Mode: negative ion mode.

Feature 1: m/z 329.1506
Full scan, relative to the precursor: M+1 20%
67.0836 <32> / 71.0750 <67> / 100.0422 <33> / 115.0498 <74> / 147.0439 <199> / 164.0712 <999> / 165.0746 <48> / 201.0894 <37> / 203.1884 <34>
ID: Best ion formula, uncertain: C18H21N2O4-. This ion alone may not settle the call. Confidence 0.88. It comes off at 229 s. Collision energy 30.
Assigned peaks: 164.0712 C9H10NO2- loss of C9H11NO2; 147.0439 C9H7O2- loss of C9H14N2O2; 115.0498 C4H7N2O2-

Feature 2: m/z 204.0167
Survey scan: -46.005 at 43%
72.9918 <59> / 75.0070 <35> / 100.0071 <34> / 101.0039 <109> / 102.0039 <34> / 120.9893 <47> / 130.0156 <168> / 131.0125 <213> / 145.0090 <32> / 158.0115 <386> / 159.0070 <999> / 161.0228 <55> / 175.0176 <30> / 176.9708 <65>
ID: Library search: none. No formula scored well. Mass differences fit C2H2O3 to 130.0156. It comes off at 230 s. Collision energy 30.

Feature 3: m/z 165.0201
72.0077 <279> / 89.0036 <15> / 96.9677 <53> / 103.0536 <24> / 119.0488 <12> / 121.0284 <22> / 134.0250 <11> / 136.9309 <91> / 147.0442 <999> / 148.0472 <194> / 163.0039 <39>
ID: Likely formula C8H6O4 ([M-H]-, ion C8H5O4-). Some main peaks are unassigned, so the spectrum may be mixed. It comes off at 232 s. Collision energy 30.

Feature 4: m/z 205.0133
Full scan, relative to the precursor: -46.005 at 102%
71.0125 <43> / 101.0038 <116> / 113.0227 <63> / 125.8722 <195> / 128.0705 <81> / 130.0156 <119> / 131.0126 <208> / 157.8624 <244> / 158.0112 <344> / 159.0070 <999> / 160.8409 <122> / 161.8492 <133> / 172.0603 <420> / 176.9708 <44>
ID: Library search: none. No formula scored well. Mass differences fit CH2O2 to 159.0070, C2H2O3 to 131.0126. It comes off at 247 s. Collision energy 30.

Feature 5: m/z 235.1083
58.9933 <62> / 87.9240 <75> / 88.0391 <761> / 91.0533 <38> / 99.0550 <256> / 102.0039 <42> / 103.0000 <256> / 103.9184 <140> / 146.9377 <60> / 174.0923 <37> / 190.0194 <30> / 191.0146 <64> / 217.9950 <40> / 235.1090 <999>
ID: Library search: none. No formula scored well. It comes off at 258 s. Collision energy 30.

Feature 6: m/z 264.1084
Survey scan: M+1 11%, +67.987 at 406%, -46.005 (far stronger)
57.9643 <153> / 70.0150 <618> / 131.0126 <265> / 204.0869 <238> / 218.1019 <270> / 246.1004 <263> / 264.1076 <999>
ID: Best ion formula, uncertain: C10H18NO7-. It comes off at 271 s. Collision energy 30.

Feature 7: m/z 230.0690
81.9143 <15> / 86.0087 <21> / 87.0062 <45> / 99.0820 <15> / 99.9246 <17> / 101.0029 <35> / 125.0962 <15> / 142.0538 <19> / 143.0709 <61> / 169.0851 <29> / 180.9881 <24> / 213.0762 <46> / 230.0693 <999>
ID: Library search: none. No formula scored well. It comes off at 300 s. Collision energy 30.

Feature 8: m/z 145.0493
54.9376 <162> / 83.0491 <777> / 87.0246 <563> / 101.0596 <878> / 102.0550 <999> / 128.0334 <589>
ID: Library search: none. No formula scored well. Mass differences fit CO2 to 101.0596. It comes off at 300 s. Collision energy 30.

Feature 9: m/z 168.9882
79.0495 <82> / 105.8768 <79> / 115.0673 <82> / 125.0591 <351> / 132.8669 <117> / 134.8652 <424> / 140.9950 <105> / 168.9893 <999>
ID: Likely inorganic or metal-containing ion. This scan alone may not settle the call. Confidence 0.78. It comes off at 315 s. Collision energy 30.

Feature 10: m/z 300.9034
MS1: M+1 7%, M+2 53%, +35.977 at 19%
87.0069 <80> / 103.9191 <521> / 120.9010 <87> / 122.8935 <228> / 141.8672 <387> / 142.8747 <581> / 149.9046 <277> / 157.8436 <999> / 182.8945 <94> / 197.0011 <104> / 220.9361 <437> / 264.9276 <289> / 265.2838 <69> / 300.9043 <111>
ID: Likely inorganic or metal-containing ion. Confidence 0.80. It comes off at 334 s. Collision energy 30.

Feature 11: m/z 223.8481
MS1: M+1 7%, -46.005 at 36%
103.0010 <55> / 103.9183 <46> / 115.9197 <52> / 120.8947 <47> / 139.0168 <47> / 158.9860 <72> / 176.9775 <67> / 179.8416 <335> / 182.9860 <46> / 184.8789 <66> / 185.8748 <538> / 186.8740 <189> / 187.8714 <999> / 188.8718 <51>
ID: Likely inorganic or metal-containing ion. Confidence 0.80. It comes off at 348 s. Collision energy 30.

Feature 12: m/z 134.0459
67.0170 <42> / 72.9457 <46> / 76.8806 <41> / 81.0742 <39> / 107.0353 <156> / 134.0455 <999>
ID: Composition C4H8NO4-; not identified further. This scan alone may not settle the call. It comes off at 368 s. Collision energy 30.

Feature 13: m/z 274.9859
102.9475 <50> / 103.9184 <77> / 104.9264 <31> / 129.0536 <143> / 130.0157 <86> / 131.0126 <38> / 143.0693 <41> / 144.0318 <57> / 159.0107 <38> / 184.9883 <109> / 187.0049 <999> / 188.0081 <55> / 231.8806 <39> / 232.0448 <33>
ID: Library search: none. Candidate ion formulas, none certain: C9H7O8S- (score 0.19, explains 28%). It comes off at 369 s. Collision energy 30.

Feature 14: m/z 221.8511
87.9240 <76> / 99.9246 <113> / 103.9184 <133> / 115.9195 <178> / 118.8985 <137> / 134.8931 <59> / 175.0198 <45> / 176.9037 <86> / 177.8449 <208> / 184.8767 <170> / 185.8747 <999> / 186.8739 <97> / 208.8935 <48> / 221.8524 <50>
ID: Likely inorganic or metal-containing ion. Confidence 0.80. It comes off at 372 s. Collision energy 30.

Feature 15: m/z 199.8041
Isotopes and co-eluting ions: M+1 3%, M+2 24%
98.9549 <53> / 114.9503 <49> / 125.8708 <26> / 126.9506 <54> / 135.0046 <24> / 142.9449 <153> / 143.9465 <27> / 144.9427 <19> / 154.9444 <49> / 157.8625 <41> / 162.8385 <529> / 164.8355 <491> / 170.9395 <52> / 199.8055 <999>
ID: Likely inorganic or metal-containing ion. Confidence 0.80. It comes off at 375 s. Collision energy 30.

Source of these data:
Organism: Homo sapiens
Acquired on: Agilent 6545 QTOF
Sample: extract: 80% methanol; genotype: control (empty vector); material: breast cancer cells; strain: MDA-MB-231; chromatography: Reversed phase; Agilent InfityLab Poroshell 120 SB-C18 (100 x 2.1mm, 2.7um)
Dataset: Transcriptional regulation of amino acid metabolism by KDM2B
